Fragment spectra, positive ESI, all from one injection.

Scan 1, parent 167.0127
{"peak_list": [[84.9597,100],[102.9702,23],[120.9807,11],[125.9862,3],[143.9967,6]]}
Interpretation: Reads as inorganic or metal-containing ion. (p = 0.80). RT 954 s.

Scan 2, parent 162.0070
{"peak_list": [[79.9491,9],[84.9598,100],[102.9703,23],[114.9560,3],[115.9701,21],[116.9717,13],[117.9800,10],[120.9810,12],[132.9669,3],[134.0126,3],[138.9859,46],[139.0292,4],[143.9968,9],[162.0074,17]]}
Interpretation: Reads as inorganic or metal-containing ion. (p = 0.80). RT 954 s.

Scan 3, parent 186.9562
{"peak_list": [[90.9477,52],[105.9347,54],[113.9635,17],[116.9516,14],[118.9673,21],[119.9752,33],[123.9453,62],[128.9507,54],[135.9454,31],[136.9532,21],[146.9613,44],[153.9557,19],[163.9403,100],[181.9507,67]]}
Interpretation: Reads as inorganic or metal-containing ion. (p = 0.80). RT 955 s.

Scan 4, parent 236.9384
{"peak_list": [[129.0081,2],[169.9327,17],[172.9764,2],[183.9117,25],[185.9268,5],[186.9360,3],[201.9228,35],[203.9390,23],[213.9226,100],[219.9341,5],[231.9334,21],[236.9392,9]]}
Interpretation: Reads as inorganic or metal-containing ion. (p = 0.80). RT 956 s.

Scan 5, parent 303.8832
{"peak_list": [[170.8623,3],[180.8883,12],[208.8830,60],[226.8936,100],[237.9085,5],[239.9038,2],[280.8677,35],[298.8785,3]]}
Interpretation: Reads as inorganic or metal-containing ion. (p = 0.80). RT 957 s.

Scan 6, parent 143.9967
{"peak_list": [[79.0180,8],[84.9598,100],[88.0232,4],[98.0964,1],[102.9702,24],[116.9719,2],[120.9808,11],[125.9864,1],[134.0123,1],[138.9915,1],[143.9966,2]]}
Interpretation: Reads as calcium adduct ion (CaC3H6NO3+). (p = 0.58). RT 957 s.

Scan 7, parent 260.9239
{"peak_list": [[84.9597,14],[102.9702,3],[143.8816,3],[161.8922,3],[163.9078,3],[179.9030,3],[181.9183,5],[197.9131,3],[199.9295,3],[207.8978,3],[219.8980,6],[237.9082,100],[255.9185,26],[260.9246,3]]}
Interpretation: Reads as inorganic or metal-containing ion. (p = 0.80). RT 957 s.

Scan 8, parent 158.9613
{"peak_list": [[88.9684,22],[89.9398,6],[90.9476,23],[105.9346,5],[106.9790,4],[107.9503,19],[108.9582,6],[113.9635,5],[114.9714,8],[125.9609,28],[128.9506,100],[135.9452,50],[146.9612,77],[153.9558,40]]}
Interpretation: Reads as inorganic or metal-containing ion. (p = 0.80). RT 958 s.

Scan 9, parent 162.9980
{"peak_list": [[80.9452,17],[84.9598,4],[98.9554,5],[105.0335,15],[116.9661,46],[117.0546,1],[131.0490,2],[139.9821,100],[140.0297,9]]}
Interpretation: Reads as inorganic or metal-containing ion. (p = 0.80). RT 959 s.

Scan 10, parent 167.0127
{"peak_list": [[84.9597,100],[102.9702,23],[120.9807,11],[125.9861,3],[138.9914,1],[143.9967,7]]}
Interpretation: Reads as inorganic or metal-containing ion. (p = 0.80). RT 959 s.

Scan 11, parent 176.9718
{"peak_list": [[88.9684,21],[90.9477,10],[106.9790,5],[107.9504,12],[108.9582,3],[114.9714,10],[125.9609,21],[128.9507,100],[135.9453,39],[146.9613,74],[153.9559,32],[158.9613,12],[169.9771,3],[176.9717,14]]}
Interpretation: Reads as inorganic or metal-containing ion. (p = 0.80). RT 959 s.

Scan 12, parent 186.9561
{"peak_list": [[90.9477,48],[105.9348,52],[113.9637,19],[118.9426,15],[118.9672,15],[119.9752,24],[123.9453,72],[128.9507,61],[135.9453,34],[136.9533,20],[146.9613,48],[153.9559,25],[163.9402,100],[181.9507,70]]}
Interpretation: Reads as inorganic or metal-containing ion. (p = 0.80). RT 960 s.

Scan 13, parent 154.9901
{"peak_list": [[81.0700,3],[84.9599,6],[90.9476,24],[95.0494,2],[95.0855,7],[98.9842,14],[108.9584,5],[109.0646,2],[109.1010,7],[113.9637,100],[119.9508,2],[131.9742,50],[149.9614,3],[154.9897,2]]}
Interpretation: Reads as inorganic or metal-containing ion. (p = 0.80). RT 961 s.

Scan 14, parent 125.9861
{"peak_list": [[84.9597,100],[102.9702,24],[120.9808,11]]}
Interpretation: Reads as calcium adduct ion (CaC3H4NO2+). (p = 0.65). RT 961 s.

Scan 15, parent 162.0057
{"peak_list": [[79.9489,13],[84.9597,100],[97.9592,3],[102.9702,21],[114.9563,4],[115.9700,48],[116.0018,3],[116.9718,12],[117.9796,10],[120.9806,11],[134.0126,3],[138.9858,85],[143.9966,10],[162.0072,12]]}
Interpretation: Reads as inorganic or metal-containing ion. (p = 0.80). RT 961 s.
